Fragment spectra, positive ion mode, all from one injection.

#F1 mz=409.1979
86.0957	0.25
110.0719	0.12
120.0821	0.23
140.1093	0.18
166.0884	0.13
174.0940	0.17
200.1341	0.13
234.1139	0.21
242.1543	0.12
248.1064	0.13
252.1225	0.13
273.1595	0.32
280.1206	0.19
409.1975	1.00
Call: Tentative composition C20H29N2O7+. It comes off at 2.9 min.
Peaks: 86.0957 C5H12N+; 120.0821 C8H10N+; 140.1093 C8H14NO+; 166.0884 C9H12NO2+; 174.0940 C11H12NO+; 234.1139 C13H16NO3+; 242.1543 C16H20NO+; 280.1206 C14H18NO5+; 409.1975 C20H29N2O7+ precursor

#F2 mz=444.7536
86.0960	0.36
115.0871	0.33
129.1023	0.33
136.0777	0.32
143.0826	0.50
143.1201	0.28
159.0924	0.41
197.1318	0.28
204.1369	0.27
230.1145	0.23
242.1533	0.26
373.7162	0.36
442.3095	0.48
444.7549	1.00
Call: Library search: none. No confident formula. Fragments with one fitting formula: 115.0871 C5H11N2O+, 86.0960 C5H12N+. Possible markers: 86.0960 (leucine or isoleucine immonium). It comes off at 2.8 min.

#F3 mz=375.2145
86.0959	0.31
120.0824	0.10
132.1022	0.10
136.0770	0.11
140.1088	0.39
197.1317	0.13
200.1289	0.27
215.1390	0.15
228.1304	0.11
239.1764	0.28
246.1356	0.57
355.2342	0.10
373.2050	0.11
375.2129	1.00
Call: Tentative composition C17H31N2O7+. A better scan would help confirm this. It comes off at 2.5 min.
Peaks: 86.0959 C5H12N+; 120.0824 C8H10N+; 132.1022 C6H14NO2+; 136.0770 C8H10NO+; 140.1088 C8H14NO+; 200.1289 C10H18NO3+; 215.1390 C10H19N2O3+; 239.1764 C13H23N2O2+; 246.1356 C11H20NO5+; 375.2129 C17H31N2O7+ precursor

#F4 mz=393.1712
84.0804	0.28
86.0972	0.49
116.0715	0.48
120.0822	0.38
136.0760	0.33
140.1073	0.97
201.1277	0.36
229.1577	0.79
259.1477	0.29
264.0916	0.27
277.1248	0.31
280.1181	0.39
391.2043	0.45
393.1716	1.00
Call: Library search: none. No confident formula. Fragments with one fitting formula: 116.0715 C5H10NO2+, 86.0972 C5H12N+, 84.0804 C5H10N+. Possible markers: 86.0972 (leucine or isoleucine immonium), 84.0804 (lysine or pipecolate immonium). It comes off at 2.5 min.

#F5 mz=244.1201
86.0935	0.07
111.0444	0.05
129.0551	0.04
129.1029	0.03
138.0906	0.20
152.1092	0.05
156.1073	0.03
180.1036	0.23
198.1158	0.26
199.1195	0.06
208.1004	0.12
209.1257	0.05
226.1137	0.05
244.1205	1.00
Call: Tentative composition C11H18NO5+. It comes off at 2.6 min.
Peaks: 111.0444 C6H7O2+; 129.0551 C6H9O3+; 138.0906 C8H12NO+; 152.1092 C9H14NO+; 180.1036 C10H14NO2+; 198.1158 C10H16NO3+; 208.1004 C11H14NO3+; 244.1205 C11H18NO5+ precursor

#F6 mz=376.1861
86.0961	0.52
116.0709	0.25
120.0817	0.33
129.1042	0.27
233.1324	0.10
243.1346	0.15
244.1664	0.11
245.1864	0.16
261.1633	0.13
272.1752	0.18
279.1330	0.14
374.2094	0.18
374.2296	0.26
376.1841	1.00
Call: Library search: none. No confident formula. Fragments with one fitting formula: 116.0709 C5H10NO2+, 86.0961 C5H12N+. Possible markers: 86.0961 (leucine or isoleucine immonium). It comes off at 2.9 min.

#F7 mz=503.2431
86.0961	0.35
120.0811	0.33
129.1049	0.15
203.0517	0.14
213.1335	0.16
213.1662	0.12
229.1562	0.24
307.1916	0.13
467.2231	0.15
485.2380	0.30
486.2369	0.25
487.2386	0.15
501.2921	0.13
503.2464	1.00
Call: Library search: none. No confident formula. Precursor loses H2O to 485.2380, 2 H2O to 467.2231. Fragments with one fitting formula: 129.1049 C6H13N2O+, 86.0961 C5H12N+. Possible markers: 86.0961 (leucine or isoleucine immonium). It comes off at 3.3 min.

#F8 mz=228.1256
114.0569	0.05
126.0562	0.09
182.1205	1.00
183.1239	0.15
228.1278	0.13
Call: Ion C11H18NO4+, likely [M+H]+ of C11H17NO4; structure open. Likely class: Carboxylic acids and derivatives. A better scan would help confirm this. It comes off at 3.3 min.
Peaks: 114.0569 C5H8NO2+; 126.0562 C6H8NO2+; 182.1205 C10H16NO2+

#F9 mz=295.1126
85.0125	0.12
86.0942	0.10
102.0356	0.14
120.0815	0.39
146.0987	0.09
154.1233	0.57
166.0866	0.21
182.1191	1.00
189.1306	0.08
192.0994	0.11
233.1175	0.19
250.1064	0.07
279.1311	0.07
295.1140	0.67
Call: Ion C14H19N2O3S+, likely [M+H]+ of C14H18N2O3S; structure open. Likely class: Carboxylic acids and derivatives. It comes off at 3.0 min.
Ranked candidates for C14H18N2O3S [M+H]+: CC1NC(C(=O)NC(Cc2ccccc2)C(=O)O)CS1, p=0.47; not listed, p=0.53
Peaks: 85.0125 C4H5S+; 102.0356 C7H4N+; 120.0815 C8H10N+; 146.0987 C10H12N+; 154.1233 C9H16NO+; 166.0866 C9H12NO2+; 182.1191 C10H16NO2+; 189.1306 C13H17O+; 233.1175 C14H17O3+; 295.1140 C14H19N2O3S+ precursor

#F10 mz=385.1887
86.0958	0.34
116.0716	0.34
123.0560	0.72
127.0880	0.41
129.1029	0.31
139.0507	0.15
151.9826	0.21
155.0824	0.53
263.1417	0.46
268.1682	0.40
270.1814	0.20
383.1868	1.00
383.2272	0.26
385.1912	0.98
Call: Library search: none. No confident formula. Fragments with one fitting formula: 116.0716 C5H10NO2+, 86.0958 C5H12N+. Possible markers: 86.0958 (leucine or isoleucine immonium). It comes off at 2.7 min.

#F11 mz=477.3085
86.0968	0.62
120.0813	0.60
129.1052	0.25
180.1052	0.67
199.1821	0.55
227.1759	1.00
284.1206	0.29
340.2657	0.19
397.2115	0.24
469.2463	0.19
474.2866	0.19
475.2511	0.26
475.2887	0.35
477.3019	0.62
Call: Ion C23H42N4NaO5+, likely [M+Na]+ of C23H42N4O5; structure open. Likely class: Polypeptides. Another ion of the same compound would help confirm this. It comes off at 3.3 min.
Peaks: 86.0968 C5H12N+; 120.0813 C8H10N+; 180.1052 C10H14NO2+; 199.1821 C11H23N2O+; 284.1206 C10H19N3NaO5+

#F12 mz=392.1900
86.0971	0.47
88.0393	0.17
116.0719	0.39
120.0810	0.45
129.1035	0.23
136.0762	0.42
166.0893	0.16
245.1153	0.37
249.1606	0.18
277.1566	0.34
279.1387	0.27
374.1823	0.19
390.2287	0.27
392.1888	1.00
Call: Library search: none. No confident formula. Precursor loses H2O to 374.1823. Fragments with one fitting formula: 116.0719 C5H10NO2+, 88.0393 C3H6NO2+, 86.0971 C5H12N+. Possible markers: 86.0971 (leucine or isoleucine immonium). It comes off at 2.3 min.

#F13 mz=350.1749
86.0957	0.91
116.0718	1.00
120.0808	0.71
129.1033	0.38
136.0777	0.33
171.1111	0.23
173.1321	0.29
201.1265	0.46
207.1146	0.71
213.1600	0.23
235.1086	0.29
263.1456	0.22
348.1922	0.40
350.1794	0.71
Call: Ion C14H28N3O5S+, likely [M+H]+ of C14H27N3O5S; structure open. A better scan would help confirm this. It comes off at 2.3 min.
Peaks: 86.0957 C5H12N+; 116.0718 C5H10NO2+; 120.0808 C8H10N+; 129.1033 C6H13N2O+; 136.0777 C8H10NO+; 173.1321 C13H17+; 201.1265 C9H17N2O3+; 207.1146 C11H15N2O2+; 213.1600 C11H21N2O2+; 235.1086 C12H15N2O3+; 263.1456 C11H23N2O3S+; 350.1794 C14H28N3O5S+ precursor

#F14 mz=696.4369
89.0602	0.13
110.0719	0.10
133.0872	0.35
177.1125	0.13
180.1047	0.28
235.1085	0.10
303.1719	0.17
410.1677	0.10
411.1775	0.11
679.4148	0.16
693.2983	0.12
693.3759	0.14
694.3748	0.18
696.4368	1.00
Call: Tentative composition C30H66NO16+. A better scan would help confirm this. It comes off at 3.3 min.
Peaks: 89.0602 C4H9O2+; 133.0872 C6H13O3+; 177.1125 C8H17O4+; 180.1047 C10H14NO2+; 679.4148 C30H63O16+; 696.4368 C30H66NO16+ precursor

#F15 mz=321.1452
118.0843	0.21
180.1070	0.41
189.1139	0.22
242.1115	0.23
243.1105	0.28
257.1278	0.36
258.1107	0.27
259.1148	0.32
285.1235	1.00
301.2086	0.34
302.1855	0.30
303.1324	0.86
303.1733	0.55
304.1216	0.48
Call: Tentative composition C16H21N2O5+. A better scan would help confirm this. It comes off at 3.2 min.

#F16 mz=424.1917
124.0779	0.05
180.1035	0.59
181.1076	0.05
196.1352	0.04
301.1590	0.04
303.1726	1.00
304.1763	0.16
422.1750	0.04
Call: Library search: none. No confident formula. It comes off at 3.2 min.

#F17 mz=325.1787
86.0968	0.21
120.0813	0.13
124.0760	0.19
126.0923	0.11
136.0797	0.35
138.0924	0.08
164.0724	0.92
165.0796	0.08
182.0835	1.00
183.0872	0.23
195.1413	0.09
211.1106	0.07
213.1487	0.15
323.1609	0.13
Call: Tentative composition C16H25N2O5+. The call may need more than this one scan. It comes off at 2.8 min.
Peaks: 86.0968 C5H12N+; 120.0813 C8H10N+; 124.0760 C7H10NO+; 126.0923 C7H12NO+; 138.0924 C8H12NO+; 164.0724 C9H10NO2+; 182.0835 C9H12NO3+; 195.1413 C12H19O2+; 211.1106 C10H15N2O3+; 213.1487 C12H21O3+

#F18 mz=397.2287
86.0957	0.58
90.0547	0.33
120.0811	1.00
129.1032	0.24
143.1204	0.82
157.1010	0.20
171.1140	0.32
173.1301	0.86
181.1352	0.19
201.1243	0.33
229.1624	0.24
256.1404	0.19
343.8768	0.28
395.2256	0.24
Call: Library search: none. No confident formula. Fragments with one fitting formula: 90.0547 C3H8NO2+, 86.0957 C5H12N+. Possible markers: 86.0957 (leucine or isoleucine immonium). It comes off at 3.0 min.

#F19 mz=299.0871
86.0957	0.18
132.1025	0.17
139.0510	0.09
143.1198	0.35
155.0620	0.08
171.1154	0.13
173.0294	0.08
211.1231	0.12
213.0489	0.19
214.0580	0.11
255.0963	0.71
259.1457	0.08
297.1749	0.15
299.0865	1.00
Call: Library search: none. Tentative formulas, best first: C16H15N2O2S+ 0.22. Precursor loses CO2 to 255.0963. Fragments with one fitting formula: 86.0957 C5H12N+. Possible markers: 86.0957 (leucine or isoleucine immonium). It comes off at 2.7 min.

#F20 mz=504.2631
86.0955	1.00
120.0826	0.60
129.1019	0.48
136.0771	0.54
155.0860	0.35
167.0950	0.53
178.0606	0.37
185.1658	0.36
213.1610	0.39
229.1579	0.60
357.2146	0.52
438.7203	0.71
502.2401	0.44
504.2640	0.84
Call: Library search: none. No confident formula. Fragments with one fitting formula: 86.0955 C5H12N+. Possible markers: 86.0955 (leucine or isoleucine immonium). It comes off at 3.2 min.

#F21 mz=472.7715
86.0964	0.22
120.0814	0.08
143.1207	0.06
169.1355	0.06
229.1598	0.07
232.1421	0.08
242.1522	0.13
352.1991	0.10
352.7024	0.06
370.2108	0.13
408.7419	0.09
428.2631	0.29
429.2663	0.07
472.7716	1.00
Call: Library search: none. No confident formula. Fragments with one fitting formula: 143.1207 C7H15N2O+, 86.0964 C5H12N+. Possible markers: 86.0964 (leucine or isoleucine immonium). It comes off at 3.0 min.

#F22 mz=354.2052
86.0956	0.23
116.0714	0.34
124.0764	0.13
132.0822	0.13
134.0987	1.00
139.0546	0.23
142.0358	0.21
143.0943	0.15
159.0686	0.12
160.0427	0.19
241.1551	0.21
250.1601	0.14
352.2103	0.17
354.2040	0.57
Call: Ion C17H28N3O5+, likely [M+H]+ of C17H27N3O5; structure open. A better scan would help confirm this. It comes off at 3.2 min.
Ranked candidates for C17H27N3O5 [M+H]+: CCC(C)C(NC(=O)C1CCCN1C=O)C(=O)N1CCCC1C(=O)O (in silico), p=0.09; CC(C)CC(NC(=O)C1CCCN1C=O)C(=O)N1CCCC1C(=O)O (in silico), p=0.05; not listed, p=0.86
Peaks: 86.0956 C5H12N+; 116.0714 C5H10NO2+; 124.0764 C7H10NO+; 132.0822 C9H10N+; 134.0987 C9H12N+; 139.0546 C11H7+; 241.1551 C12H21N2O3+; 354.2040 C17H28N3O5+ precursor

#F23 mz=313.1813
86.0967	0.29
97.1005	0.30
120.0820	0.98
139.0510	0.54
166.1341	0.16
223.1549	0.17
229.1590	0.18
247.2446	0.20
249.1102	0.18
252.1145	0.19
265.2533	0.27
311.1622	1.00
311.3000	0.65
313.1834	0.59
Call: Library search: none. No confident formula. Fragments with one fitting formula: 97.1005 C7H13+, 86.0967 C5H12N+. Possible markers: 86.0967 (leucine or isoleucine immonium). It comes off at 2.9 min.

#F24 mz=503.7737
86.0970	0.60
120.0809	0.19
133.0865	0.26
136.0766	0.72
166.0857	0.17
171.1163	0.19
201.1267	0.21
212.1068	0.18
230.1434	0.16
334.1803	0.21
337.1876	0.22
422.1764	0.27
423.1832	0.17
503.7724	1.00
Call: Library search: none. No confident formula. Fragments with one fitting formula: 86.0970 C5H12N+. Possible markers: 86.0970 (leucine or isoleucine immonium). It comes off at 2.8 min.

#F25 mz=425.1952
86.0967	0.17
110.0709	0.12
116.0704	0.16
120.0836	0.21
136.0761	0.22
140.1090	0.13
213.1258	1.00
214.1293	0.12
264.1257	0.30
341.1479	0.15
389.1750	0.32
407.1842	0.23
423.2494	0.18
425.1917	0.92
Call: Ion C20H29N2O8+, likely [M+H]+ of C20H28N2O8; structure open. A better scan would help confirm this. It comes off at 2.3 min.
Ranked candidates for C20H28N2O8 [M+H]+: O=C(CNC(Cc1ccccc1)C(=O)N1CCCC1C(=O)O)C(O)C(O)C(O)CO (in silico), p=0.09; O=C(O)C1CCCN1C(=O)C(Cc1ccccc1)NCC1(O)OC(CO)C(O)C1O (in silico), p=0.04; not listed, p=0.87
Peaks: 86.0967 C5H12N+; 116.0704 C5H10NO2+; 136.0761 C8H10NO+; 140.1090 C8H14NO+; 213.1258 C10H17N2O3+; 264.1257 C14H18NO4+; 389.1750 C20H25N2O6+; 407.1842 C20H27N2O7+; 425.1917 C20H29N2O8+ precursor

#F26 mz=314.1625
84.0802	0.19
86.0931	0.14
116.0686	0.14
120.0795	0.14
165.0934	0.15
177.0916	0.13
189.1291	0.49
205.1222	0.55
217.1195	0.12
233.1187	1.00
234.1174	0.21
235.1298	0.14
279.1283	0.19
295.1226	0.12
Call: Tentative composition C15H24NO6+. It comes off at 3.0 min.
Peaks: 84.0802 C5H10N+; 165.0934 C10H13O2+; 177.0916 C11H13O2+; 189.1291 C13H17O+; 205.1222 C13H17O2+; 233.1187 C14H17O3+

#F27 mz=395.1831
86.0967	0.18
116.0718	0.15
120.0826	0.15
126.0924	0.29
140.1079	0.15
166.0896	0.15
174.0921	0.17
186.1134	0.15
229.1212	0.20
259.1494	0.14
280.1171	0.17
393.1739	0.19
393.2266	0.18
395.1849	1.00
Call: Tentative composition C19H27N2O7+. It comes off at 2.5 min.
Peaks: 86.0967 C5H12N+; 116.0718 C5H10NO2+; 120.0826 C8H10N+; 126.0924 C7H12NO+; 140.1079 C8H14NO+; 174.0921 C11H12NO+; 186.1134 C9H16NO3+; 280.1171 C14H18NO5+; 395.1849 C19H27N2O7+ precursor

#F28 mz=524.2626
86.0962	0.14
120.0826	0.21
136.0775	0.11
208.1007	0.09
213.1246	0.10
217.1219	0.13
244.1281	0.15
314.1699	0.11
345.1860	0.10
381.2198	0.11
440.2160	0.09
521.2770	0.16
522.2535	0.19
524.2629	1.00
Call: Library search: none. No confident formula. Fragments with one fitting formula: 86.0962 C5H12N+. Possible markers: 86.0962 (leucine or isoleucine immonium). It comes off at 2.6 min.

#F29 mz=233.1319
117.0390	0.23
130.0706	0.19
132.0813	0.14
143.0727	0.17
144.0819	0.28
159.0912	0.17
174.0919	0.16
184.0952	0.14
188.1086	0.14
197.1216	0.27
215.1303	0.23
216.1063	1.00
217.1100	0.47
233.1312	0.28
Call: Composition C13H17N2O2+; not identified further. A better scan would help confirm this. It comes off at 2.9 min.

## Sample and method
Source: Mus musculus
Acquired on: maXis
Preparation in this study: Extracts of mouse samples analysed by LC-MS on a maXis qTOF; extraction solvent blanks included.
Genotype: Cd8a knockout
Model: MUP-uPA
Data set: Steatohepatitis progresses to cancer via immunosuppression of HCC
Tags: HCC, NAFLD, NASH
MassIVE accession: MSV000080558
